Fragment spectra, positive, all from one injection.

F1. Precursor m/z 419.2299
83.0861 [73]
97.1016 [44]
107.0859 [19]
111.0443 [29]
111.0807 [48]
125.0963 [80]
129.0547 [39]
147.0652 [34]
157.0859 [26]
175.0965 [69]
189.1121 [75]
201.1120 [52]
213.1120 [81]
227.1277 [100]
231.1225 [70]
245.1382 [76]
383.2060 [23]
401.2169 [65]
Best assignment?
By mass alone: 129.0547 C6H9O3+, 111.0807 C7H11O+, 111.0443 C6H7O2+, 107.0859 C8H11+, 97.1016 C7H13+, 83.0861 C6H11+. Tentative formulas, best first: C19H36N2O6P+ (score 0.10, explains 88%). RT = 3.8 min

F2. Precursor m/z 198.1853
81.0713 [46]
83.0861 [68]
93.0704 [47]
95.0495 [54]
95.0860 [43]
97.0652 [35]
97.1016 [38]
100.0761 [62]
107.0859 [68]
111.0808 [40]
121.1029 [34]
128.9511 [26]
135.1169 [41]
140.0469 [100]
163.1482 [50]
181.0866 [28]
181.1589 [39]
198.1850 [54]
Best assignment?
Likely formula C12H23NO ([M+H]+, ion C12H24NO+). RT = 3.8 min.
Peaks:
m/z 83.0861 C6H11+
m/z 93.0704 C7H9+
m/z 95.0495 C6H7O+
m/z 95.0860 C7H11+
m/z 97.0652 C6H9O+
m/z 97.1016 C7H13+
m/z 100.0761 C5H10NO+ loss of C7H14
m/z 107.0859 C8H11+ loss of C4H13NO
m/z 111.0808 C7H11O+ loss of C5H13N
m/z 135.1169 C10H15+ loss of C2H9NO
m/z 163.1482 C12H19+ loss of H2O + NH3
m/z 181.1589 C12H21O+ loss of NH3
m/z 198.1850 C12H24NO+ (precursor)

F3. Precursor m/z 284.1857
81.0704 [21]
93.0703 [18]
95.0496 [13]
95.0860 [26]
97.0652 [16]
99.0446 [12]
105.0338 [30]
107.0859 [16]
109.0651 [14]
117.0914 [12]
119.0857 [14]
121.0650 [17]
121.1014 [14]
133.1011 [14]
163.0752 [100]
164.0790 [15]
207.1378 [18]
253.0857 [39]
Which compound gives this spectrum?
Best ion formula, uncertain: C15H26NO4+. RT = 3.8 min.
Peaks:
m/z 81.0704 C6H9+
m/z 93.0703 C7H9+
m/z 95.0496 C6H7O+
m/z 95.0860 C7H11+
m/z 97.0652 C6H9O+
m/z 99.0446 C5H7O2+
m/z 105.0338 C7H5O+
m/z 107.0859 C8H11+
m/z 109.0651 C7H9O+
m/z 117.0914 C6H13O2+
m/z 119.0857 C9H11+
m/z 121.0650 C8H9O+
m/z 121.1014 C9H13+
m/z 133.1011 C10H13+
m/z 207.1378 C13H19O2+ loss of C2H7NO2
Possible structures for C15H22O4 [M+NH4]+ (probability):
4,8-Dihydroxyeudesm-7(11)-en-12,8-olide, CC1=C2CC3C(C)(O)CCCC3(C)CC2(O)OC1=O, p=0.14
none of these, p=0.86

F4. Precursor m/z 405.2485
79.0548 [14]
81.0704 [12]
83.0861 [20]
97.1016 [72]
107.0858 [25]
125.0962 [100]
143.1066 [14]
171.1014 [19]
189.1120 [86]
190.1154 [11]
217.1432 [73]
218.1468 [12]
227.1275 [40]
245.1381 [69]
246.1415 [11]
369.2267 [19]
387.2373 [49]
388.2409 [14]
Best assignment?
Best ion formula, uncertain: C20H37O8+. RT = 3.8 min.
Peaks:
m/z 79.0548 C6H7+
m/z 81.0704 C6H9+
m/z 83.0861 C6H11+
m/z 97.1016 C7H13+
m/z 107.0858 C8H11+
m/z 143.1066 C8H15O2+
m/z 171.1014 C9H15O3+
m/z 189.1120 C9H17O4+
m/z 217.1432 C11H21O4+
m/z 227.1275 C12H19O4+
m/z 245.1381 C12H21O5+
m/z 369.2267 C20H33O6+ loss of 2 H2O
m/z 387.2373 C20H35O7+ loss of H2O

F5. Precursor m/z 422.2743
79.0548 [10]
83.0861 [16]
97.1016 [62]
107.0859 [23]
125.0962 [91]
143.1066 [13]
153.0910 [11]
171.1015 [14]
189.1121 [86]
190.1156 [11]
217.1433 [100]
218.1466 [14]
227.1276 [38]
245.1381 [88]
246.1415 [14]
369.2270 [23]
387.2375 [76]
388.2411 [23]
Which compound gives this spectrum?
Best ion formula, uncertain: C20H40NO8+. RT = 3.8 min.
Peaks:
m/z 79.0548 C6H7+
m/z 83.0861 C6H11+
m/z 97.1016 C7H13+
m/z 107.0859 C8H11+
m/z 143.1066 C8H15O2+
m/z 153.0910 C9H13O2+
m/z 171.1015 C9H15O3+
m/z 189.1121 C9H17O4+
m/z 217.1433 C11H21O4+
m/z 227.1276 C12H19O4+
m/z 245.1381 C12H21O5+
m/z 369.2270 C20H33O6+ loss of 2 H2O + NH3
m/z 387.2375 C20H35O7+ loss of H2O + NH3

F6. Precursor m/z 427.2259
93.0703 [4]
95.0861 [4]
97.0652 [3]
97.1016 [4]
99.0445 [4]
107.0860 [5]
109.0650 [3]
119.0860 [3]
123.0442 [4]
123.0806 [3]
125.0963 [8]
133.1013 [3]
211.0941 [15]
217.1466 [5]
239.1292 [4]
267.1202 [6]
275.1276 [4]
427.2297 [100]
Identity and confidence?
By mass alone: 133.1013 C10H13+, 123.0442 C7H7O2+, 119.0860 C9H11+, 109.0650 C7H9O+, 107.0860 C8H11+, 99.0445 C5H7O2+, 97.1016 C7H13+, 97.0652 C6H9O+, 95.0861 C7H11+, 93.0703 C7H9+. RT = 3.8 min

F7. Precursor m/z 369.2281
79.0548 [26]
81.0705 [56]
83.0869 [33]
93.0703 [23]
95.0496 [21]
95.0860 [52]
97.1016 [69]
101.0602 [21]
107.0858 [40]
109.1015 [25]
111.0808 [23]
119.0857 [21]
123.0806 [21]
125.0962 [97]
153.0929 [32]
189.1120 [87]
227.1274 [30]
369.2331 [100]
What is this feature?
By mass alone: 119.0857 C9H11+, 111.0808 C7H11O+, 109.1015 C8H13+, 107.0858 C8H11+, 101.0602 C5H9O2+, 97.1016 C7H13+, 95.0860 C7H11+, 95.0496 C6H7O+, 93.0703 C7H9+, 81.0705 C6H9+, 79.0548 C6H7+. Tentative formulas, best first: C20H33O6+ (score 0.48, explains 90%). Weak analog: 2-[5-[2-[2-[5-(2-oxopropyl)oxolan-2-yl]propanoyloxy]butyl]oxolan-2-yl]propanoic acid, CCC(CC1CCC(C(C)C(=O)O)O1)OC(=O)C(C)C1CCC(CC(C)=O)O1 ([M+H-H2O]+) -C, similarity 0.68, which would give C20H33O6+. RT = 3.8 min

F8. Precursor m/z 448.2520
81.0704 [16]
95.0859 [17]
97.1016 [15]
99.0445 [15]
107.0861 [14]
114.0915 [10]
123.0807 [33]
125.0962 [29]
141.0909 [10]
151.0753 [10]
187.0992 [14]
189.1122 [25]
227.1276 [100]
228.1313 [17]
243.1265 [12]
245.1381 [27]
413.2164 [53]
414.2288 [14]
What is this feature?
Best ion formula, uncertain: C21H38NO9+. RT = 3.8 min.
Peaks:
m/z 81.0704 C6H9+
m/z 95.0859 C7H11+
m/z 97.1016 C7H13+
m/z 99.0445 C5H7O2+
m/z 107.0861 C8H11+
m/z 141.0909 C8H13O2+
m/z 151.0753 C9H11O2+
m/z 187.0992 C12H13NO+•
m/z 189.1122 C9H17O4+
m/z 227.1276 C12H19O4+
m/z 243.1265 C15H17NO2+•
m/z 245.1381 C12H21O5+
m/z 413.2164 C21H33O8+ loss of H2O + NH3

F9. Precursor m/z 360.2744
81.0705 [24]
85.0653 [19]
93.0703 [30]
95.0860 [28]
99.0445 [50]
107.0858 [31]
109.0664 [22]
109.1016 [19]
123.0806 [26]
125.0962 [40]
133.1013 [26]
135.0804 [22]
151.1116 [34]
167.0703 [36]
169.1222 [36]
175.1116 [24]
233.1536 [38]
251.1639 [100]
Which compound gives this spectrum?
Best ion formula, uncertain: C19H38NO5+. Another ion of the same compound would help confirm this. RT = 3.8 min.
Peaks:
m/z 81.0705 C6H9+
m/z 85.0653 C5H9O+
m/z 93.0703 C7H9+
m/z 95.0860 C7H11+
m/z 99.0445 C5H7O2+
m/z 107.0858 C8H11+
m/z 109.1016 C8H13+
m/z 133.1013 C10H13+
m/z 151.1116 C10H15O+
m/z 167.0703 C9H11O3+
m/z 169.1222 C10H17O2+
m/z 175.1116 C12H15O+

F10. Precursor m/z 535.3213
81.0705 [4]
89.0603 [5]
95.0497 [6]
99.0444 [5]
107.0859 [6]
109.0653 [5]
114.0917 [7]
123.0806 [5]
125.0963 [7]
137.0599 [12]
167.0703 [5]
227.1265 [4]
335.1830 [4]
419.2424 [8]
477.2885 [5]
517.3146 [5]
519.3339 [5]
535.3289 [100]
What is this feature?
By mass alone: 114.0917 C6H12NO+, 109.0653 C7H9O+, 107.0859 C8H11+, 99.0444 C5H7O2+, 95.0497 C6H7O+, 89.0603 C4H9O2+, 81.0705 C6H9+. Tentative formulas, best first: C25H47N2O10+ (score 0.39, explains 86%). RT = 3.9 min

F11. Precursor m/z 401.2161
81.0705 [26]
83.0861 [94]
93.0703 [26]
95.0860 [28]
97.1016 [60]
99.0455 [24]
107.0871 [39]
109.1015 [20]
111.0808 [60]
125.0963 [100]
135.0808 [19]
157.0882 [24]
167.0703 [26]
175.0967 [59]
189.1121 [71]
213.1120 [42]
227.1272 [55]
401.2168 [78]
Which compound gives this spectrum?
Tentatively (AA-BD)2 cylic, O=C1CCCCC(=O)OCCCCOC(=O)CCCCC(=O)OCCCCO1 or a related isomer (C20H32O8, [M+H]+). This scan alone may not settle the call. RT = 3.9 min.
Peaks:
m/z 81.0705 C6H9+
m/z 83.0861 C6H11+
m/z 93.0703 C7H9+
m/z 95.0860 C7H11+
m/z 97.1016 C7H13+
m/z 109.1015 C8H13+
m/z 111.0808 C7H11O+
m/z 167.0703 C9H11O3+
m/z 175.0967 C8H15O4+
m/z 189.1121 C9H17O4+
m/z 213.1120 C11H17O4+
m/z 227.1272 C12H19O4+
m/z 401.2168 C20H33O8+ (precursor)
Possible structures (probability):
(AA-BD)2 cylic, O=C1CCCCC(=O)OCCCCOC(=O)CCCCC(=O)OCCCCO1 as [M+H]+, p=0.40
(AA-BD)2 linear, O=C(O)CCCCC(=O)OCCCCOC(=O)CCCCC(=O)OCCCCO as [M+H-H2O]+, p=0.03
none of these, p=0.57

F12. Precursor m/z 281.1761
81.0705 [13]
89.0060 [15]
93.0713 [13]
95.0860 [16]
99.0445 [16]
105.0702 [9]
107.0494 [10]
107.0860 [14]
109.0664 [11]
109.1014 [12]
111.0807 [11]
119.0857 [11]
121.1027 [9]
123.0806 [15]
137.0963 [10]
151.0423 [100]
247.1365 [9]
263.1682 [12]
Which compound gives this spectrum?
Best ion formula, uncertain: C16H25O4+. This scan alone may not settle the call. RT = 3.9 min

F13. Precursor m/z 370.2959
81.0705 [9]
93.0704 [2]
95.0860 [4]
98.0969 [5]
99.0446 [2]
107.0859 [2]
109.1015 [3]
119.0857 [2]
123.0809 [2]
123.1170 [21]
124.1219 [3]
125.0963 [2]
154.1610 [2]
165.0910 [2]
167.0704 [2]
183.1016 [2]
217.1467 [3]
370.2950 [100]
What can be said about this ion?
Best ion formula, uncertain: C21H40NO4+. RT = 3.9 min.
Peaks:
m/z 81.0705 C6H9+
m/z 93.0704 C7H9+
m/z 95.0860 C7H11+
m/z 98.0969 C6H12N+
m/z 99.0446 C5H7O2+
m/z 107.0859 C8H11+
m/z 109.1015 C8H13+
m/z 119.0857 C9H11+
m/z 123.1170 C9H15+
m/z 165.0910 C10H13O2+
m/z 167.0704 C9H11O3+
m/z 183.1016 C10H15O3+
m/z 370.2950 C21H40NO4+ (precursor)

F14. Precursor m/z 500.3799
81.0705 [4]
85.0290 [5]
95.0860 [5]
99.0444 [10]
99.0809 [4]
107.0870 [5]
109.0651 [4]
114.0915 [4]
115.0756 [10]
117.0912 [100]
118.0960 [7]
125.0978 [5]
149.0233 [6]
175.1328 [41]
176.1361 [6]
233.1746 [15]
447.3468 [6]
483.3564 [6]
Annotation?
Likely PPG (8), CC(O)COC(C)COC(C)COC(C)COC(C)COC(C)COC(C)COC(C)CO (C24H50O9, [M+NH4]+). Likely class: Organooxygen compounds. RT = 3.9 min.
Peaks:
m/z 85.0290 C4H5O2+
m/z 95.0860 C7H11+
m/z 99.0444 C5H7O2+
m/z 99.0809 C6H11O+
m/z 109.0651 C7H9O+
m/z 115.0756 C6H11O2+
m/z 117.0912 C6H13O2+
m/z 149.0233 C8H5O3+
m/z 175.1328 C9H19O3+
m/z 233.1746 C12H25O4+
Possible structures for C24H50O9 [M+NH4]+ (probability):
PPG (8), CC(O)COC(C)COC(C)COC(C)COC(C)COC(C)COC(C)COC(C)CO, p=0.73
OCCCOCCCOCCCOCCCOCCCOCCCOCCCOCCCO, p=0.05
CC(O)COC(C)COC(C)COC(C)COCC(C)OCC(C)OCC(C)OCC(C)O, p=0.04
none of these, p=0.18

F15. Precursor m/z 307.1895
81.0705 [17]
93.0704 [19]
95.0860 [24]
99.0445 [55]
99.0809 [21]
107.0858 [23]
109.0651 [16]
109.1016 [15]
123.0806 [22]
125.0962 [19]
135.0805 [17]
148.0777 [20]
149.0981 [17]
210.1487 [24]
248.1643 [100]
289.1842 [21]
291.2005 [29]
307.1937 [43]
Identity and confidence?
Best ion formula, uncertain: C18H27O4+. RT = 3.9 min.
Peaks:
m/z 81.0705 C6H9+
m/z 93.0704 C7H9+
m/z 95.0860 C7H11+
m/z 99.0445 C5H7O2+
m/z 99.0809 C6H11O+
m/z 107.0858 C8H11+
m/z 109.0651 C7H9O+
m/z 109.1016 C8H13+
m/z 307.1937 C18H27O4+ (precursor)

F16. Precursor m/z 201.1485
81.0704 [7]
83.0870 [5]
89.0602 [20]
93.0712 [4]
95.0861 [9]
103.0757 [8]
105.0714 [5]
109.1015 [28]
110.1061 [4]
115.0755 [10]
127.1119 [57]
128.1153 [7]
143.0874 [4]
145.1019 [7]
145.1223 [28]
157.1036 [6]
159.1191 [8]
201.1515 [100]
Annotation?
Tentative formulas, best first: C11H21O3+ (score 0.67, explains 60%). If right, neutral C11H20O3, [M+H]+. Under C11H21O3+: assigned ions: 145.1223 C8H17O2+, 127.1119 C8H15O+, 115.0755 C6H11O2+, 109.1015 C8H13+, 103.0757 C5H11O2+, 95.0861 C7H11+, 81.0704 C6H9+. RT = 3.9 min

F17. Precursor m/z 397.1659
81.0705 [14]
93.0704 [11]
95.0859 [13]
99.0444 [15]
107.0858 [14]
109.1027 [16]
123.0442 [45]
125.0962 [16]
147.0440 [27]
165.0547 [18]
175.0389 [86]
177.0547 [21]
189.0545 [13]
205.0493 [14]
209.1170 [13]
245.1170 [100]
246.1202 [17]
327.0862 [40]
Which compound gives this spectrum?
By mass alone: 123.0442 C7H7O2+, 107.0858 C8H11+, 99.0444 C5H7O2+, 95.0859 C7H11+, 93.0704 C7H9+, 81.0705 C6H9+. Tentative formulas, best first: C23H25O6+ (score 0.27, explains 84%). RT = 3.9 min

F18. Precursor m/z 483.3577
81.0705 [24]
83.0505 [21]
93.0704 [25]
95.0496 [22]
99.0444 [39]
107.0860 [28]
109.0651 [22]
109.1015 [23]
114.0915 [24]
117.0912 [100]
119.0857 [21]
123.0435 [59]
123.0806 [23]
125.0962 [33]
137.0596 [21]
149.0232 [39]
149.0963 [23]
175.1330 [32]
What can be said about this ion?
By mass alone: 149.0963 C10H13O+, 119.0857 C9H11+, 117.0912 C6H13O2+, 114.0915 C6H12NO+, 109.1015 C8H13+, 109.0651 C7H9O+, 107.0860 C8H11+, 99.0444 C5H7O2+, 95.0496 C6H7O+, 93.0704 C7H9+, 81.0705 C6H9+. RT = 3.9 min

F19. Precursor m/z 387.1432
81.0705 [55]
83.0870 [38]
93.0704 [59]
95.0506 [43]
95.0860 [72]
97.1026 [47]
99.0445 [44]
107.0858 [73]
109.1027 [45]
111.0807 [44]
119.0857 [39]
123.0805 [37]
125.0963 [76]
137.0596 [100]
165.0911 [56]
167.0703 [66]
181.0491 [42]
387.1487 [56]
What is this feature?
By mass alone: 119.0857 C9H11+, 111.0807 C7H11O+, 107.0858 C8H11+, 99.0445 C5H7O2+, 95.0860 C7H11+, 93.0704 C7H9+, 81.0705 C6H9+. RT = 3.9 min

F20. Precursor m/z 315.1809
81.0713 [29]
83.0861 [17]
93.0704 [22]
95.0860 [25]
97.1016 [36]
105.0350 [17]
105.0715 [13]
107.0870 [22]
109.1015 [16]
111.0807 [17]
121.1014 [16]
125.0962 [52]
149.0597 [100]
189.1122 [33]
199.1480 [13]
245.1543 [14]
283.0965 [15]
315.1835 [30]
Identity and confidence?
Best ion formula, uncertain: C16H27O6+. This scan alone may not settle the call. RT = 3.9 min.
Peaks:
m/z 83.0861 C6H11+
m/z 93.0704 C7H9+
m/z 95.0860 C7H11+
m/z 97.1016 C7H13+
m/z 109.1015 C8H13+
m/z 111.0807 C7H11O+
m/z 121.1014 C9H13+
m/z 149.0597 C9H9O2+
m/z 189.1122 C9H17O4+
m/z 199.1480 C15H19+
m/z 315.1835 C16H27O6+ (precursor)

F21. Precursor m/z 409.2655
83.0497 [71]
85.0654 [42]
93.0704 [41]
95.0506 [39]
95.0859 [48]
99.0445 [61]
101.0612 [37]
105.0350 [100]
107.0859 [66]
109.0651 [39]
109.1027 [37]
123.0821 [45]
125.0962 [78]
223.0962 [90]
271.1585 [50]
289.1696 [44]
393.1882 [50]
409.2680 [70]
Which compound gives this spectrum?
By mass alone: 109.0651 C7H9O+, 107.0859 C8H11+, 99.0445 C5H7O2+, 95.0859 C7H11+, 93.0704 C7H9+, 85.0654 C5H9O+, 83.0497 C5H7O+. RT = 4.0 min

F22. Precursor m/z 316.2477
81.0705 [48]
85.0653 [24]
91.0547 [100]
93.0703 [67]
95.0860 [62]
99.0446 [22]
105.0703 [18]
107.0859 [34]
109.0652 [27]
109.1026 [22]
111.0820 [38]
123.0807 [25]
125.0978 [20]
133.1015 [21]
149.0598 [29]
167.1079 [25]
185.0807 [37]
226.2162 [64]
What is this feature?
Best ion formula, uncertain: C17H34NO4+. RT = 4.0 min.
Peaks:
m/z 81.0705 C6H9+
m/z 85.0653 C5H9O+
m/z 91.0547 C7H7+
m/z 93.0703 C7H9+
m/z 95.0860 C7H11+
m/z 99.0446 C5H7O2+
m/z 105.0703 C8H9+
m/z 107.0859 C8H11+
m/z 109.0652 C7H9O+
m/z 133.1015 C10H13+
m/z 149.0598 C9H9O2+
m/z 167.1079 C10H15O2+
m/z 226.2162 C14H28NO+ loss of C3H6O3

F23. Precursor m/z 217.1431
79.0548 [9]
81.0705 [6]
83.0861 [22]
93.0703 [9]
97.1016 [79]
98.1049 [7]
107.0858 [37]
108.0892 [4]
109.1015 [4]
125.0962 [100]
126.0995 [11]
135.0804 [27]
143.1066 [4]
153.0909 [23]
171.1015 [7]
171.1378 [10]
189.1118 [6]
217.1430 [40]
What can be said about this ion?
Tentatively azelaic acid monoethyl ester, CCOC(=O)CCCCCCCC(=O)O (C11H20O4, [M+H]+). RT = 4.0 min.
Peaks:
m/z 79.0548 C6H7+
m/z 81.0705 C6H9+
m/z 83.0861 C6H11+
m/z 93.0703 C7H9+
m/z 97.1016 C7H13+
m/z 107.0858 C8H11+
m/z 143.1066 C8H15O2+ loss of C3H6O2
m/z 153.0909 C9H13O2+ loss of C2H8O2
m/z 171.1015 C9H15O3+ loss of C2H6O
m/z 171.1378 C10H19O2+ loss of CH2O2
m/z 189.1118 C9H17O4+ loss of C2H4
m/z 217.1430 C11H21O4+ (precursor)
Possible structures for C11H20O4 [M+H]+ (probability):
azelaic acid monoethyl ester, CCOC(=O)CCCCCCCC(=O)O, p=0.55
Undecanedioic acid, O=C(O)CCCCCCCCCC(=O)O, p=0.03
none of these, p=0.42

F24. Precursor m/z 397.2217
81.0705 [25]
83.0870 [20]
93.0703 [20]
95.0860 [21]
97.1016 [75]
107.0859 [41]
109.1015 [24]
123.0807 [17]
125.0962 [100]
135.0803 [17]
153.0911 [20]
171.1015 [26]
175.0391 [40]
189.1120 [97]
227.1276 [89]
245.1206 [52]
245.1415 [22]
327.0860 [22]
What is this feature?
Tentative formulas, best first: C21H33O7+ (score 0.70, explains 82%). If right, neutral C21H32O7, [M+H]+. Under C21H33O7+: peaks explained: 227.1276 C12H19O4+, 189.1120 C9H17O4+, 175.0391 C10H7O3+, 171.1015 C9H15O3+, 153.0911 C9H13O2+, 109.1015 C8H13+, 107.0859 C8H11+, 97.1016 C7H13+, 95.0860 C7H11+, 93.0703 C7H9+, 81.0705 C6H9+. RT = 4.0 min

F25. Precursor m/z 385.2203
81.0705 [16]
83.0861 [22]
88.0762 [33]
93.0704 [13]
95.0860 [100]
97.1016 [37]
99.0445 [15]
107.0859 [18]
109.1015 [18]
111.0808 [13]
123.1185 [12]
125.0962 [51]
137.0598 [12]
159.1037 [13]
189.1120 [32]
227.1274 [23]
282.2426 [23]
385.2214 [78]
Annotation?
Best ion formula, uncertain: C20H33O7+. Another ion of the same compound would help confirm this. RT = 4.0 min.
Peaks:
m/z 81.0705 C6H9+
m/z 83.0861 C6H11+
m/z 93.0704 C7H9+
m/z 95.0860 C7H11+
m/z 97.1016 C7H13+
m/z 99.0445 C5H7O2+
m/z 107.0859 C8H11+
m/z 109.1015 C8H13+
m/z 111.0808 C7H11O+
m/z 137.0598 C8H9O2+
m/z 189.1120 C9H17O4+
m/z 227.1274 C12H19O4+
m/z 385.2214 C20H33O7+ (precursor)

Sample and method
Listed for the study as a whole: Homo sapiens, environmental samples
Instrument: Orbitrap (Q-Exactive)
Preparation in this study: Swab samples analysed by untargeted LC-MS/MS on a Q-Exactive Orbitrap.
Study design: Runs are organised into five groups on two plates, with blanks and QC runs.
Material: swab
